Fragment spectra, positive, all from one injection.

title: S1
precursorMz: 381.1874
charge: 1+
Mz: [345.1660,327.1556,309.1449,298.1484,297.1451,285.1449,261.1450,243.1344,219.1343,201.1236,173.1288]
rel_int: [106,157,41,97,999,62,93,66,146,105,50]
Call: C15H29N2O9+; most likely C15H28N2O9 as [M+H]+. No structure assigned. Estimated probability 0.87. Retention 47 s.
Peaks: m/z 345.1660 C15H25N2O7+ loss of 2 H2O | m/z 327.1556 C15H23N2O6+ loss of 3 H2O | m/z 309.1449 C15H21N2O5+ loss of H8O4 | m/z 297.1451 C14H21N2O5+ loss of CH8O4 | m/z 285.1449 C13H21N2O5+ loss of C2H8O4 | m/z 261.1450 C11H21N2O5+ | m/z 243.1344 C11H19N2O4+ | m/z 219.1343 C9H19N2O4+ | m/z 201.1236 C9H17N2O3+ | m/z 173.1288 C8H17N2O2+

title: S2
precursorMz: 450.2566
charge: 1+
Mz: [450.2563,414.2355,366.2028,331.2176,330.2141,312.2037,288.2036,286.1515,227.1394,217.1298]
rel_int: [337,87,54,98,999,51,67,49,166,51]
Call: Unknown. Retention 48 s.

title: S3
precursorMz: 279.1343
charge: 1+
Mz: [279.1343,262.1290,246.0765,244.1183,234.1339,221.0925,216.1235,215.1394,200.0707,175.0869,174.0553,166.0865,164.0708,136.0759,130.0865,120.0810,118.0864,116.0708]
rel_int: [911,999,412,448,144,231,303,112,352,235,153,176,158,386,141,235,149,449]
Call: C14H19N2O4+; most likely C14H18N2O4 as [M+H]+. No structure assigned. A better scan would help confirm this. Estimated probability 0.91. Retention 50 s.
Chance of each structure for C14H18N2O4 [M+H]+: prolyltyrosine, O=C(O)C(Cc1ccc(O)cc1)NC(=O)C1CCCN1, p=23% | tyrosyl-proline, NC(Cc1ccc(O)cc1)C(=O)N1CCCC1C(=O)O, p=19% | none of these, p=58%
Peaks: m/z 279.1343 precursor | m/z 221.0925 C11H13N2O3+ loss of C3H6O | m/z 200.0707 C12H10NO2+ loss of C2H9NO2 | m/z 175.0869 C10H11N2O+ | m/z 174.0553 C10H8NO2+ | m/z 166.0865 C9H12NO2+ | m/z 164.0708 C9H10NO2+ | m/z 136.0759 C8H10NO+ | m/z 130.0865 C6H12NO2+ | m/z 118.0864 C5H12NO2+ | m/z 116.0708 C5H10NO2+

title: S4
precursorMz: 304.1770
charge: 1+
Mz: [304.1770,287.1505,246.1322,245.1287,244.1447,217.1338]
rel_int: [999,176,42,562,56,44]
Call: Tentatively N=C(N)NCCCC1NC(=O)C(Cc2ccccc2)NC1=O or a related isomer (C15H21N5O2, [M+H]+). Class: Carboxylic acids and derivatives. Estimated probability 0.66. Retention 50 s.
Chance of each structure for C15H21N5O2 [M+H]+: N=C(N)NCCCC1NC(=O)C(Cc2ccccc2)NC1=O, p=66% | none of these, p=34%
Peaks: m/z 304.1770 precursor | m/z 287.1505 C15H19N4O2+ loss of NH3 | m/z 245.1287 C14H17N2O2+ loss of CH5N3 | m/z 244.1447 C14H18N3O+ loss of CH4N2O | m/z 217.1338 C13H17N2O+ loss of C2H5N3O

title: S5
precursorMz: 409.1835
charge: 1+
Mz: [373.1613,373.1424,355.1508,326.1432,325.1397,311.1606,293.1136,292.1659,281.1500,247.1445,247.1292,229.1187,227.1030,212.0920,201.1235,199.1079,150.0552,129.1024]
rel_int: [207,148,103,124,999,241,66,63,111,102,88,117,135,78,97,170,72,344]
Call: C16H29N2O10+; most likely C16H28N2O10 as [M+H]+. No structure assigned. Estimated probability 0.76. Retention 51 s.
Peaks: m/z 373.1613 C16H25N2O8+ loss of 2 H2O | m/z 355.1508 C16H23N2O7+ loss of 3 H2O | m/z 325.1397 C15H21N2O6+ loss of CH8O4 | m/z 311.1606 C15H23N2O5+ loss of CH6O5 | m/z 293.1136 C14H17N2O5+ | m/z 281.1500 C14H21N2O4+ | m/z 247.1445 C14H19N2O2+ | m/z 247.1292 C10H19N2O5+ | m/z 229.1187 C10H17N2O4+ | m/z 227.1030 C10H15N2O4+ | m/z 212.0920 C10H14NO4+ | m/z 201.1235 C9H17N2O3+ | m/z 199.1079 C9H15N2O3+ | m/z 150.0552 C8H8NO2+

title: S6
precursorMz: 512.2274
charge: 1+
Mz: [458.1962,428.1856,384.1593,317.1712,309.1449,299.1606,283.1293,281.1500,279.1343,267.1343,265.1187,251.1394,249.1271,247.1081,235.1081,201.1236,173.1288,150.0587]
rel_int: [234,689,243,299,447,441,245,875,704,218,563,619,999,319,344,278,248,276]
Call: Mass differences fit 3 H2O to 458.1962. Low-mass fragments fit 173.1288 C8H17N2O2+. Retention 51 s.

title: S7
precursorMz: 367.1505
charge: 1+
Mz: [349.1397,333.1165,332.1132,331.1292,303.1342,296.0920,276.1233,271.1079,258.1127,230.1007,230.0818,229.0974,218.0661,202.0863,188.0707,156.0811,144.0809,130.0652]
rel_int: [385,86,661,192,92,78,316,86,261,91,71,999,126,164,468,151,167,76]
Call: [M+H]+ of C17H22N2O7; probably 1-beta-D-Glucopyranosyl-L-tryptophan, NC(Cc1cn(C2OC(CO)C(O)C(O)C2O)c2ccccc12)C(=O)O or a near isomer. Estimated probability 0.84. Retention 52 s.
Chance of each structure for C17H22N2O7 [M+H]+: Tryptophan 2-C-mannoside, NC(Cc1c(C2OC(CO)C(O)C(O)C2O)[nH]c2ccccc12)C(=O)O, p=30% | 1-beta-D-Glucopyranosyl-L-tryptophan, NC(Cc1cn(C2OC(CO)C(O)C(O)C2O)c2ccccc12)C(=O)O, p=22% | O=C(O)C1Cc2c([nH]c3ccccc23)C(C(O)C(O)C(O)C(O)CO)N1, p=3% | none of these, p=45%
Peaks: m/z 349.1397 C17H21N2O6+ loss of H2O | m/z 332.1132 C17H18NO6+ loss of H2O + NH3 | m/z 331.1292 C17H19N2O5+ loss of 2 H2O | m/z 303.1342 C16H19N2O4+ loss of CH2O2 + H2O | m/z 296.0920 C17H14NO4+ loss of H9NO3 | m/z 276.1233 C15H18NO4+ loss of C2H5NO3 | m/z 271.1079 C15H15N2O3+ loss of C2H8O4 | m/z 258.1127 C15H16NO3+ | m/z 230.0818 C13H12NO3+ | m/z 229.0974 C13H13N2O2+ | m/z 218.0661 C8H12NO6+ | m/z 202.0863 C12H12NO2+ | m/z 188.0707 C11H10NO2+ | m/z 156.0811 C11H10N+ | m/z 144.0809 C10H10N+ | m/z 130.0652 C9H8N+

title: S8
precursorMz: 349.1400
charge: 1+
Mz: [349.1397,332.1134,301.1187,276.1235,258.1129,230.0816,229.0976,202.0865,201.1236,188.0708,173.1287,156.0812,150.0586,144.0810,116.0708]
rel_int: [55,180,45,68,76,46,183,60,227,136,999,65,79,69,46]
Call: Ion formula C17H21N2O6+; adduct and structure open. Retention 52 s.

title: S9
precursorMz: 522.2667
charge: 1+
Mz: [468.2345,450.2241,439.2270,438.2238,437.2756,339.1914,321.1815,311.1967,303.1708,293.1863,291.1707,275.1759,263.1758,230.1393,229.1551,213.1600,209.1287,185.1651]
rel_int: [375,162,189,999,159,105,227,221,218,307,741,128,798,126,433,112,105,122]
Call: Mass differences fit 3 H2O to 468.2345. Retention 53 s.

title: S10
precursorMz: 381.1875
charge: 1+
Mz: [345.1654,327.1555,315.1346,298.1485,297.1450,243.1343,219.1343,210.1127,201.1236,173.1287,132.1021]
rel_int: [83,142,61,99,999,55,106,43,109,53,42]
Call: C15H29N2O9+; most likely C15H28N2O9 as [M+H]+. No structure assigned. Estimated probability 0.86. Retention 53 s.
Peaks: m/z 345.1654 C15H25N2O7+ loss of 2 H2O | m/z 327.1555 C15H23N2O6+ loss of 3 H2O | m/z 297.1450 C14H21N2O5+ loss of CH8O4 | m/z 243.1343 C11H19N2O4+ | m/z 219.1343 C9H19N2O4+ | m/z 201.1236 C9H17N2O3+ | m/z 173.1287 C8H17N2O2+ | m/z 132.1021 C6H14NO2+

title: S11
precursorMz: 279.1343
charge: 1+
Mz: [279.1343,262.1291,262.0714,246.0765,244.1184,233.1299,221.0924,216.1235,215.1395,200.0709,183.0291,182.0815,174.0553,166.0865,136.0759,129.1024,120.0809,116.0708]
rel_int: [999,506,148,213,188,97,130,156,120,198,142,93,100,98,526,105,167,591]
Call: C14H19N2O4+; most likely C14H18N2O4 as [M+H]+. No structure assigned. Class: Carboxylic acids and derivatives. A better scan would help confirm this. Estimated probability 0.90. Retention 55 s.
Chance of each structure for C14H18N2O4 [M+H]+: prolyltyrosine, O=C(O)C(Cc1ccc(O)cc1)NC(=O)C1CCCN1, p=23% | tyrosyl-proline, NC(Cc1ccc(O)cc1)C(=O)N1CCCC1C(=O)O, p=19% | none of these, p=58%
Peaks: m/z 279.1343 precursor | m/z 221.0924 C11H13N2O3+ loss of C3H6O | m/z 200.0709 C12H10NO2+ loss of C2H9NO2 | m/z 182.0815 C9H12NO3+ loss of C5H7NO | m/z 174.0553 C10H8NO2+ | m/z 166.0865 C9H12NO2+ | m/z 136.0759 C8H10NO+ | m/z 116.0708 C5H10NO2+

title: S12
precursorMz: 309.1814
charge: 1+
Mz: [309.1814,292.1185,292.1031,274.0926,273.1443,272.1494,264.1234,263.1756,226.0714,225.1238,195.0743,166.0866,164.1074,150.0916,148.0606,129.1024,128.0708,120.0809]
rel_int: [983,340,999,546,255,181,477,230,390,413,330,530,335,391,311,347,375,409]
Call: Tentative composition C16H25N2O4+. A better scan would help confirm this. Estimated probability 0.75. Retention 55 s.
Peaks: m/z 309.1814 precursor | m/z 264.1234 C14H18NO4+ loss of C2H7N | m/z 263.1756 C15H23N2O2+ loss of CH2O2 | m/z 225.1238 C11H17N2O3+ loss of C5H8O | m/z 166.0866 C9H12NO2+ | m/z 164.1074 C10H14NO+ | m/z 150.0916 C9H12NO+ | m/z 148.0606 C5H10NO4+ | m/z 128.0708 C6H10NO2+

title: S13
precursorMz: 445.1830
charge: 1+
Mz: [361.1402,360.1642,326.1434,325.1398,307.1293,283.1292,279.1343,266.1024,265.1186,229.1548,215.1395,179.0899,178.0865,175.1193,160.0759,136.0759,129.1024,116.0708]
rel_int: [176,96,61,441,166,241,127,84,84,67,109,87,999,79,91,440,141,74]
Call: C19H29N2O10+; most likely C19H28N2O10 as [M+H]+. No structure assigned. Estimated probability 0.86. Retention 55 s.
Peaks: m/z 361.1402 C18H21N2O6+ loss of CH8O4 | m/z 360.1642 C16H26NO8+ loss of C3H3NO2 | m/z 325.1398 C15H21N2O6+ | m/z 307.1293 C15H19N2O5+ | m/z 283.1292 C13H19N2O5+ | m/z 279.1343 C14H19N2O4+ | m/z 266.1024 C13H16NO5+ | m/z 265.1186 C13H17N2O4+ | m/z 229.1548 C11H21N2O3+ | m/z 215.1395 C10H19N2O3+ | m/z 178.0865 C10H12NO2+ | m/z 160.0759 C10H10NO+ | m/z 136.0759 C8H10NO+ | m/z 116.0708 C5H10NO2+

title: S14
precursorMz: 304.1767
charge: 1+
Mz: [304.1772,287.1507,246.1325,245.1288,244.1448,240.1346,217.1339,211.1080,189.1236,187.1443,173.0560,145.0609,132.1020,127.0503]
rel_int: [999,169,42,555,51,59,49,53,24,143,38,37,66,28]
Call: Tentatively N=C(N)NCCCC1NC(=O)C(Cc2ccccc2)NC1=O or a related isomer (C15H21N5O2, [M+H]+). Class: Carboxylic acids and derivatives. Estimated probability 0.62. Retention 56 s.
Chance of each structure for C15H21N5O2 [M+H]+: N=C(N)NCCCC1NC(=O)C(Cc2ccccc2)NC1=O, p=62% | none of these, p=38%
Peaks: m/z 304.1772 precursor | m/z 287.1507 C15H19N4O2+ loss of NH3 | m/z 245.1288 C14H17N2O2+ loss of CH5N3 | m/z 244.1448 C14H18N3O+ loss of CH4N2O | m/z 217.1339 C13H17N2O+ loss of C2H5N3O | m/z 187.1443 C9H19N2O2+ | m/z 132.1020 C6H14NO2+ | m/z 127.0503 C5H7N2O2+

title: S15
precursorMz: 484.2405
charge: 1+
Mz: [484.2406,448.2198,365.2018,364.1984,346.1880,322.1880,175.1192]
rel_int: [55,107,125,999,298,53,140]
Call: Tentative composition C21H34N5O8+. A better scan would help confirm this. Estimated probability 0.65. Retention 56 s.
Peaks: m/z 484.2406 precursor | m/z 448.2198 C21H30N5O6+ loss of 2 H2O | m/z 364.1984 C17H26N5O4+ | m/z 346.1880 C17H24N5O3+ | m/z 322.1880 C15H24N5O3+ | m/z 175.1192 C6H15N4O2+

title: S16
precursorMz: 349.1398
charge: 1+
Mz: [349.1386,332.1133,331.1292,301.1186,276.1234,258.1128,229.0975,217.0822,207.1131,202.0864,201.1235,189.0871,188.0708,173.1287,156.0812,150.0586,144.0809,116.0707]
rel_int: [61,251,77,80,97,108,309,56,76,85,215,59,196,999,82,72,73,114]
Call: Ion formula C17H21N2O6+; adduct and structure open. Estimated probability 1.00. Retention 58 s.
Peaks: m/z 349.1386 precursor | m/z 332.1133 C17H18NO6+ loss of NH3 | m/z 331.1292 C17H19N2O5+ loss of H2O | m/z 301.1186 C16H17N2O4+ loss of CH4O2 | m/z 276.1234 C15H18NO4+ loss of C2H3NO2 | m/z 258.1128 C15H16NO3+ loss of C2H5NO3 | m/z 229.0975 C13H13N2O2+ | m/z 217.0822 C8H13N2O5+ | m/z 207.1131 C11H15N2O2+ | m/z 202.0864 C12H12NO2+ | m/z 201.1235 C9H17N2O3+ | m/z 189.0871 C7H13N2O4+ | m/z 188.0708 C11H10NO2+ | m/z 156.0812 C11H10N+ | m/z 144.0809 C10H10N+ | m/z 116.0707 C5H10NO2+

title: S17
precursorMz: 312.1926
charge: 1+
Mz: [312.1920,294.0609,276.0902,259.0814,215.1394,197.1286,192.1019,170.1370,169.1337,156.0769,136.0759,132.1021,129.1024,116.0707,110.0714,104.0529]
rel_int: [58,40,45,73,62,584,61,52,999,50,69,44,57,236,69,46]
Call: Tentatively Pro-Val-Pro, CC(C)C(NC(=O)C1CCCN1)C(=O)N1CCCC1C(=O)O or a related isomer (C15H25N3O4, [M+H]+). Class: Carboxylic acids and derivatives. Estimated probability 0.51. Retention 58 s.
Chance of each structure for C15H25N3O4 [M+H]+: Pro-Val-Pro, CC(C)C(NC(=O)C1CCCN1)C(=O)N1CCCC1C(=O)O, p=41% | Val-pro-pro, CC(C)C(N)C(=O)N1CCCC1C(=O)N1CCCC1C(=O)O, p=11% | none of these, p=48%
Peaks: m/z 312.1920 precursor | m/z 215.1394 C10H19N2O3+ loss of C5H7NO | m/z 197.1286 C10H17N2O2+ | m/z 192.1019 C11H14NO2+ | m/z 169.1337 C9H17N2O+ | m/z 156.0769 C6H10N3O2+ | m/z 136.0759 C8H10NO+ | m/z 132.1021 C6H14NO2+ | m/z 116.0707 C5H10NO2+ | m/z 110.0714 C5H8N3+

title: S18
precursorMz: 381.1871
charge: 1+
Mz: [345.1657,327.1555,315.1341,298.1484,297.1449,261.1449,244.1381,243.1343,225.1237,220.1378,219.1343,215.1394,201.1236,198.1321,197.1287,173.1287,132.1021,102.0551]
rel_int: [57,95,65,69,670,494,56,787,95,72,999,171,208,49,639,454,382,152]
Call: C15H29N2O9+; most likely C15H28N2O9 as [M+H]+. No structure assigned. Class: Carboxylic acids and derivatives. Estimated probability 0.90. Retention 59 s.
Peaks: m/z 345.1657 C15H25N2O7+ loss of 2 H2O | m/z 327.1555 C15H23N2O6+ loss of 3 H2O | m/z 297.1449 C14H21N2O5+ loss of CH8O4 | m/z 261.1449 C11H21N2O5+ | m/z 243.1343 C11H19N2O4+ | m/z 219.1343 C9H19N2O4+ | m/z 215.1394 C10H19N2O3+ | m/z 201.1236 C9H17N2O3+ | m/z 197.1287 C10H17N2O2+ | m/z 173.1287 C8H17N2O2+ | m/z 132.1021 C6H14NO2+ | m/z 102.0551 C4H8NO2+

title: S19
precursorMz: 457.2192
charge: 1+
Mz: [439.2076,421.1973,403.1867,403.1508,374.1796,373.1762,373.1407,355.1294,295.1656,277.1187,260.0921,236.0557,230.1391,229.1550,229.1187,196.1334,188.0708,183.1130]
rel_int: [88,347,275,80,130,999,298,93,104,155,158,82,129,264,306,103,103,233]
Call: Mass differences fit 2 H2O to 421.1973, 3 H2O to 403.1867, C6H10O5 to 295.1656. Candidate ion formulas, none certain: C21H33N2O9+ (score 0.36, explains 88%). Retention 59 s.

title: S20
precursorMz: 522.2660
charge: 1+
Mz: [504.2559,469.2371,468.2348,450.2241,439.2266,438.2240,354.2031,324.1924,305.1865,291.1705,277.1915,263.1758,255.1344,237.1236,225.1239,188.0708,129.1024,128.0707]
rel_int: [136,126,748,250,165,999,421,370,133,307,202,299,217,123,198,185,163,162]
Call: Mass differences fit H2O to 504.2559, 3 H2O to 468.2348. Low-mass fragments fit 128.0707 C6H10NO2+. Retention 59 s.

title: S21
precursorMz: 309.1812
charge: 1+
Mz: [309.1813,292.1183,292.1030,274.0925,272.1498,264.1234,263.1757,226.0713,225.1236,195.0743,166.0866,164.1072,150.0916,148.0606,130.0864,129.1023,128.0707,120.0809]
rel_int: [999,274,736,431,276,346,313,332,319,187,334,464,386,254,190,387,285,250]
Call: C16H25N2O4+; most likely C16H24N2O4 as [M+H]+. No structure assigned. A better scan would help confirm this. Estimated probability 0.71. Retention 61 s.
Peaks: m/z 309.1813 precursor | m/z 264.1234 C14H18NO4+ loss of C2H7N | m/z 263.1757 C15H23N2O2+ loss of CH2O2 | m/z 225.1236 C11H17N2O3+ loss of C5H8O | m/z 166.0866 C9H12NO2+ | m/z 164.1072 C10H14NO+ | m/z 150.0916 C9H12NO+ | m/z 148.0606 C5H10NO4+ | m/z 130.0864 C6H12NO2+ | m/z 128.0707 C6H10NO2+

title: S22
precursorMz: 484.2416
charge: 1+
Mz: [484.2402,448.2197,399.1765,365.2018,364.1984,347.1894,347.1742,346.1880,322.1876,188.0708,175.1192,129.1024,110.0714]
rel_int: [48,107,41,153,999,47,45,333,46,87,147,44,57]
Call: Tentative composition C21H34N5O8+. A better scan would help confirm this. Estimated probability 0.69. Retention 62 s.
Peaks: m/z 484.2402 precursor | m/z 448.2197 C21H30N5O6+ loss of 2 H2O | m/z 399.1765 C18H27N2O8+ loss of C3H7N3 | m/z 364.1984 C17H26N5O4+ | m/z 346.1880 C17H24N5O3+ | m/z 322.1876 C15H24N5O3+ | m/z 188.0708 C11H10NO2+ | m/z 175.1192 C6H15N4O2+ | m/z 110.0714 C5H8N3+

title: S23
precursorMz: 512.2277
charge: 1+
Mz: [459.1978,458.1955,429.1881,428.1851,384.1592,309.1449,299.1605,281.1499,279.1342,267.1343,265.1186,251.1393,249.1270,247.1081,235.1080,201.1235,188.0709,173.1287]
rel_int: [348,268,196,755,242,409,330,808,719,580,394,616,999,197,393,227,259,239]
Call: Mass differences fit 3 H2O to 458.1955. Low-mass fragments fit 173.1287 C8H17N2O2+. Retention 62 s.

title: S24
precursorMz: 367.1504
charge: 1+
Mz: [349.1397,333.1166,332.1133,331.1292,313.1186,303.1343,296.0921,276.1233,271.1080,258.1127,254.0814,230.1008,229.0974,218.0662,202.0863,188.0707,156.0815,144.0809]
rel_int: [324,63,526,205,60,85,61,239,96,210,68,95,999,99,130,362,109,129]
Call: [M+H]+ of C17H22N2O7; probably 1-beta-D-Glucopyranosyl-L-tryptophan, NC(Cc1cn(C2OC(CO)C(O)C(O)C2O)c2ccccc12)C(=O)O or a near isomer. Estimated probability 0.84. Retention 63 s.
Chance of each structure for C17H22N2O7 [M+H]+: Tryptophan 2-C-mannoside, NC(Cc1c(C2OC(CO)C(O)C(O)C2O)[nH]c2ccccc12)C(=O)O, p=30% | 1-beta-D-Glucopyranosyl-L-tryptophan, NC(Cc1cn(C2OC(CO)C(O)C(O)C2O)c2ccccc12)C(=O)O, p=22% | O=C(O)C1Cc2c([nH]c3ccccc23)C(C(O)C(O)C(O)C(O)CO)N1, p=3% | none of these, p=45%
Peaks: m/z 349.1397 C17H21N2O6+ loss of H2O | m/z 332.1133 C17H18NO6+ loss of H2O + NH3 | m/z 331.1292 C17H19N2O5+ loss of 2 H2O | m/z 313.1186 C17H17N2O4+ loss of 3 H2O | m/z 303.1343 C16H19N2O4+ loss of CH2O2 + H2O | m/z 296.0921 C17H14NO4+ loss of H9NO3 | m/z 276.1233 C15H18NO4+ loss of C2H5NO3 | m/z 271.1080 C15H15N2O3+ loss of C2H8O4 | m/z 258.1127 C15H16NO3+ | m/z 254.0814 C15H12NO3+ | m/z 229.0974 C13H13N2O2+ | m/z 218.0662 C8H12NO6+ | m/z 202.0863 C12H12NO2+ | m/z 188.0707 C11H10NO2+ | m/z 156.0815 C11H10N+ | m/z 144.0809 C10H10N+

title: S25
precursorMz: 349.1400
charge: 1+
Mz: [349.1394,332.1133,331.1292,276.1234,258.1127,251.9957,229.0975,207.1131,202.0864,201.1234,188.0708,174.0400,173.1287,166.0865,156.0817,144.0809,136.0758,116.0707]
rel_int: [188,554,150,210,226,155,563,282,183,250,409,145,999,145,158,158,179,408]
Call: C17H21N2O6+; most likely C17H20N2O6 as [M+H]+. No structure assigned. Estimated probability 0.92. Retention 63 s.
Chance of each structure for C17H20N2O6 [M+H]+: O=C(O)CCCC(NC(Cc1c[nH]c2ccccc12)C(=O)O)C(=O)O, p=18% | none of these, p=82%
Peaks: m/z 349.1394 precursor | m/z 332.1133 C17H18NO6+ loss of NH3 | m/z 331.1292 C17H19N2O5+ loss of H2O | m/z 276.1234 C15H18NO4+ loss of C2H3NO2 | m/z 258.1127 C15H16NO3+ loss of C2H5NO3 | m/z 229.0975 C13H13N2O2+ | m/z 207.1131 C11H15N2O2+ | m/z 202.0864 C12H12NO2+ | m/z 201.1234 C9H17N2O3+ | m/z 188.0708 C11H10NO2+ | m/z 174.0400 C6H8NO5+ | m/z 166.0865 C9H12NO2+ | m/z 156.0817 C11H10N+ | m/z 144.0809 C10H10N+ | m/z 136.0758 C8H10NO+ | m/z 116.0707 C5H10NO2+

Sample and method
Acquired on: Q Exactive
Run details: run type: medium control; extract: methanol-water (1:1); method: C18 reverse phase, positive mode, Q Exactive
Project: Populus trees 153 microbial isolates
Keywords: Populus tree, Plant-microbiome
Repository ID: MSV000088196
